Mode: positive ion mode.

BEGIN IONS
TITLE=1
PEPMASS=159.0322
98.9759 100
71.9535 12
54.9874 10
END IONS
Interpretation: Reads as inorganic or metal-containing ion. Elutes at 0.1 min.

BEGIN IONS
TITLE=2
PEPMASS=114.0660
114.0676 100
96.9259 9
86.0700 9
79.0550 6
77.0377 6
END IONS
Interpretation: C4H8N3O+; most likely C4H7N3O as [M+H]+. No structure assigned. Elutes at 0.4 min.

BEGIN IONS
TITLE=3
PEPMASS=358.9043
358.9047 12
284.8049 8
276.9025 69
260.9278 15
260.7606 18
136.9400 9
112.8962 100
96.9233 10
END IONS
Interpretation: Reads as inorganic or metal-containing ion. Elutes at 0.4 min.

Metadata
Organism or sample type: Homo sapiens
This injection: material: blood plasma; method: QTOF positive mode; time: baseline before first ECT; treatment: electroconvulsive therapy; clinical group: treatment-resistant depression
Data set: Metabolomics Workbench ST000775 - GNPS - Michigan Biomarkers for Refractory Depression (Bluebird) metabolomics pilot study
